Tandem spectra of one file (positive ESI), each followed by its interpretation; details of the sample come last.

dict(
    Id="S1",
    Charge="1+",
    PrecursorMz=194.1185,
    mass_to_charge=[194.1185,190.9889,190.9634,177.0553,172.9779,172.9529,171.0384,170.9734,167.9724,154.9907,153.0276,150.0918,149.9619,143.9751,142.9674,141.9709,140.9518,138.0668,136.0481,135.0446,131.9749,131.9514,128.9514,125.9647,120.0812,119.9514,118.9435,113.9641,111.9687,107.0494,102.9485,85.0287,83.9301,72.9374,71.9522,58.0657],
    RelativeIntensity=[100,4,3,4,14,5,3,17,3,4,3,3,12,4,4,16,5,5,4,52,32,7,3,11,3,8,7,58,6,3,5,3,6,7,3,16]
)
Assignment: C11H16NO2+; most likely C11H15NO2 as [M+H]+. No structure assigned. RT 8.4 min.

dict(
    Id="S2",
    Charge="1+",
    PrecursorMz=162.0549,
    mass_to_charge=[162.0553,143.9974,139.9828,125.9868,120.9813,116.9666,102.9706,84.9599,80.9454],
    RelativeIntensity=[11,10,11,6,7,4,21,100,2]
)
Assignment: Reads as metal adduct ion. Confidence 0.53. RT 8.5 min.

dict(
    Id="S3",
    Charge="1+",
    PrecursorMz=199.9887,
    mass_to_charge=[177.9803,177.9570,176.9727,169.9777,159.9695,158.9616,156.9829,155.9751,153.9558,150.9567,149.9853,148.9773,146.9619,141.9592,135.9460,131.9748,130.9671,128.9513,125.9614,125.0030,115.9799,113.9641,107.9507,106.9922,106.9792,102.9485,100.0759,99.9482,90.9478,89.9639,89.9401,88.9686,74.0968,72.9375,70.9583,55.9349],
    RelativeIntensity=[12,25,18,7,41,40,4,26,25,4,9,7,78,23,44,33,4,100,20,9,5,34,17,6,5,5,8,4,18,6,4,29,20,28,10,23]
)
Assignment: Reads as inorganic or metal-containing ion. Confidence 0.80. RT 8.5 min.

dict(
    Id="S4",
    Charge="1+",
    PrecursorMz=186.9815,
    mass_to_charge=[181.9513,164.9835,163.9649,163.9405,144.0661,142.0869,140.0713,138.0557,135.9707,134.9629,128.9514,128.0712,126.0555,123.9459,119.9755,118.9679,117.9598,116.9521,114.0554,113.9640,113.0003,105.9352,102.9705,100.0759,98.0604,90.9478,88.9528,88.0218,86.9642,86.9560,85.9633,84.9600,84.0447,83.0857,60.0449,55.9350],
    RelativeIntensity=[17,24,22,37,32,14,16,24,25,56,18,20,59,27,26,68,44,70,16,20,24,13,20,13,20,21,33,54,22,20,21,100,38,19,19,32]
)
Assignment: Reads as inorganic or metal-containing ion. Confidence 0.80. RT 8.6 min.

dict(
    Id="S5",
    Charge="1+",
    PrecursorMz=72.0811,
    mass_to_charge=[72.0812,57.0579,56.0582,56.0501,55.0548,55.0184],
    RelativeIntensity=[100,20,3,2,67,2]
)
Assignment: Best ion formula, uncertain: C4H10N+. Confidence 0.87. RT 8.5 min.
Peak formulas, by exact mass: 55.0548 C4H7+ (NH3 lost); 72.0812 C4H10N+ precursor

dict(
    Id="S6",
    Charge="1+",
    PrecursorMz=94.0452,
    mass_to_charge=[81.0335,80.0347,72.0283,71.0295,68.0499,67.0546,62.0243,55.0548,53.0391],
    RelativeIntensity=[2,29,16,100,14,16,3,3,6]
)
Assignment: No confident formula. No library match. RT 8.4 min.

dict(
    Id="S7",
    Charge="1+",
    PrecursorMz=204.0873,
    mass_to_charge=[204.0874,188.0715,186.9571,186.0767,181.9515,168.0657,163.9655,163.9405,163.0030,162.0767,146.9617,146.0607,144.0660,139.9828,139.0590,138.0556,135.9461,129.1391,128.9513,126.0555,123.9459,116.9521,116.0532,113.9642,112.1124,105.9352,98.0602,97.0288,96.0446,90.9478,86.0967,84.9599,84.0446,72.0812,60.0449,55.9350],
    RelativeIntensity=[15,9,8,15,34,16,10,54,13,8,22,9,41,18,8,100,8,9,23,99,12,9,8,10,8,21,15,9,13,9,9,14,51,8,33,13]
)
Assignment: Tentatively N-acetylglucosamine, CC(=O)NC1C(O)OC(CO)C(O)C1O or a related isomer (C8H15NO6, [M+H-H2O]+). Confidence 0.52. RT 8.5 min.
Chance of each structure: N-acetylglucosamine, CC(=O)NC1C(O)OC(CO)C(O)C1O as [M+H-H2O]+: 0.10; N-Acetyl-glucopyranosylamine, CC(=O)NC1OC(CO)C(O)C(O)C1O as [M+H-H2O]+: 0.08; CC1=NC2C(O1)OC(CO)C(O)C2O as [M+H]+: 0.06; N-Acetyl-D-Mannosamine, CC(=O)NC(C=O)C(O)C(O)C(O)CO as [M+H-H2O]+: 0.04; not listed: 0.72
Peak formulas, by exact mass: 60.0449 C2H6NO+; 72.0812 C4H10N+; 84.0446 C4H6NO+; 86.0967 C5H12N+; 96.0446 C5H6NO+; 97.0288 C5H5O2+; 98.0602 C5H8NO+; 126.0555 C6H8NO2+ (C2H6O3 lost); 138.0556 C7H8NO2+ (CH6O3 lost); 144.0660 C6H10NO3+ (C2H4O2 lost); 162.0767 C6H12NO4+ (C2H2O lost); 168.0657 C8H10NO3+ (2 H2O lost); 186.0767 C8H12NO4+ (H2O lost); 204.0874 C8H14NO5+ precursor

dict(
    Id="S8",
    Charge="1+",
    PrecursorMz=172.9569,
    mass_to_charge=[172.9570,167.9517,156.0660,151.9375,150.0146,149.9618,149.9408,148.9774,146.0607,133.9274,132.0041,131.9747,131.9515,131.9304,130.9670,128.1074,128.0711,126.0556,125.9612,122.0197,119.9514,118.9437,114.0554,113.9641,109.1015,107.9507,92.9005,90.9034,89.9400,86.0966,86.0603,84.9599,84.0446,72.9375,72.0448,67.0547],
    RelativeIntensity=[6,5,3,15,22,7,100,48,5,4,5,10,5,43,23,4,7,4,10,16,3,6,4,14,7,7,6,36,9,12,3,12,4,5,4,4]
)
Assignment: Reads as inorganic or metal-containing ion. Confidence 0.80. RT 8.5 min.

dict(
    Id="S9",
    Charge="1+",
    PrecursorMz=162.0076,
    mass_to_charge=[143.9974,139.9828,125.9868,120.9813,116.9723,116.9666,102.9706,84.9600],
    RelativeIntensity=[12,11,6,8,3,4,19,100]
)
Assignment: Reads as inorganic or metal-containing ion. Confidence 0.80. RT 8.4 min.

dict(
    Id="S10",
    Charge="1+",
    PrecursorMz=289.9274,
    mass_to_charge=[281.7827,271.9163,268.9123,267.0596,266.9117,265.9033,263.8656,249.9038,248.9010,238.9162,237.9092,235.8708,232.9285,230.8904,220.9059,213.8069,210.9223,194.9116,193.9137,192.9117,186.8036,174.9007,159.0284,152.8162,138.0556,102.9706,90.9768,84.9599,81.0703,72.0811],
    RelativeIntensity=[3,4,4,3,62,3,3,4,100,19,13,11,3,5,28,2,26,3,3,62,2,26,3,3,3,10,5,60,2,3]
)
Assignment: Reads as inorganic or metal-containing ion. Confidence 0.80. RT 8.5 min.

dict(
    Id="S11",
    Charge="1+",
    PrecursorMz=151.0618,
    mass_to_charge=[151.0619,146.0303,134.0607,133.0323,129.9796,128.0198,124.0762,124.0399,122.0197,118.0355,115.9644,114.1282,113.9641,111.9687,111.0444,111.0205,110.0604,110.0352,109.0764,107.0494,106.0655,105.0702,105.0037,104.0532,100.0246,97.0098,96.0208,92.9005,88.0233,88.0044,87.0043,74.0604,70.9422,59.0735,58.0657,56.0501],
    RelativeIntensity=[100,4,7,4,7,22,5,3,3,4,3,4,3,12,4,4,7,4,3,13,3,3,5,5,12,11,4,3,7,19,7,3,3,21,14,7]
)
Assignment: Best ion formula, uncertain: C6H7N4O+. The call may need more than this one scan. RT 8.4 min.

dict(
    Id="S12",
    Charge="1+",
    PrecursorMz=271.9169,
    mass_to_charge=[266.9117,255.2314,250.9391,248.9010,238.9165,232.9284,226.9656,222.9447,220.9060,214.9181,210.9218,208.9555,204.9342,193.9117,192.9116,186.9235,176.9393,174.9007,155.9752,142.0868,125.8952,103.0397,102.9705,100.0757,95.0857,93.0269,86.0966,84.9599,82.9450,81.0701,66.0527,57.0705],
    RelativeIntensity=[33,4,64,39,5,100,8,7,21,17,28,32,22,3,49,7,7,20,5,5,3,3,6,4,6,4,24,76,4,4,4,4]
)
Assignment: Reads as inorganic or metal-containing ion. Confidence 0.80. RT 8.6 min.

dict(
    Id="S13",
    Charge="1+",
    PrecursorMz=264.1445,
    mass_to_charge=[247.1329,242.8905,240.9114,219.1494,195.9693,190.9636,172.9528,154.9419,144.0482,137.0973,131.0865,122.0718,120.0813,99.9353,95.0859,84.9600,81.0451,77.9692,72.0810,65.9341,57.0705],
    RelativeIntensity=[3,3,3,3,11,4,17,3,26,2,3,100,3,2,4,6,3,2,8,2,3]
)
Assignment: Best ion formula, uncertain: C11H22NO6+. The call may need more than this one scan. RT 8.5 min.

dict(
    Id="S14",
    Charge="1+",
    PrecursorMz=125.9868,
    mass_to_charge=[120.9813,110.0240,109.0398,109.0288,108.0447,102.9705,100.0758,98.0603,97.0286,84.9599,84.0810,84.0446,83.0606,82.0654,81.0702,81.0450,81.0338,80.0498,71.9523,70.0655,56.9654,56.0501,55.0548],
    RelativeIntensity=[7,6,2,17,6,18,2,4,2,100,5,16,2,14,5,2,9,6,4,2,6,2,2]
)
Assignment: Reads as calcium adduct ion (CaC3H4NO2+). Confidence 0.65. RT 8.5 min.

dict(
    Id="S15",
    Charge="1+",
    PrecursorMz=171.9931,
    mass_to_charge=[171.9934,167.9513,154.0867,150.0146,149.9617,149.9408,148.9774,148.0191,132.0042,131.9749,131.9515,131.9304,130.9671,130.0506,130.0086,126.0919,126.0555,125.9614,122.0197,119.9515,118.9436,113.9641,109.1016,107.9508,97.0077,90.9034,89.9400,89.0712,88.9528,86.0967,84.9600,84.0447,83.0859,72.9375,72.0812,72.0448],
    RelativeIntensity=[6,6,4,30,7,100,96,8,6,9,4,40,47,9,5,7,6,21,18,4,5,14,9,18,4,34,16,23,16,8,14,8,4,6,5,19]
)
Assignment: Reads as inorganic or metal-containing ion. Confidence 0.80. RT 8.6 min.

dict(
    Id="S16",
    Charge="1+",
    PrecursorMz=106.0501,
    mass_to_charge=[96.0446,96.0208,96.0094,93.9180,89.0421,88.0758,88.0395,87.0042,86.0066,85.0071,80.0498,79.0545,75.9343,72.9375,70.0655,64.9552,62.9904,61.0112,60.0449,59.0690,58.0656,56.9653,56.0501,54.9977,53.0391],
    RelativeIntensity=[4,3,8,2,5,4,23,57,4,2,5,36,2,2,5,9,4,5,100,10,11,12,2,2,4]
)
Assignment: [M+H]+ of C3H7NO3, probably SERINE, NC(CO)C(=O)O. Likely class: Carboxylic acids and derivatives. Confidence 0.83. RT 8.5 min.
Chance of each structure for C3H7NO3 [M+H]+: SERINE, NC(CO)C(=O)O: 0.83; not listed: 0.17
Peak formulas, by exact mass: 60.0449 C2H6NO+ (CH2O2 lost); 88.0395 C3H6NO2+ (H2O lost)

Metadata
Source: Mus musculus
Mass spectrometer: Q-Exactive
Material: feces
Data set: assorted dataset
Repository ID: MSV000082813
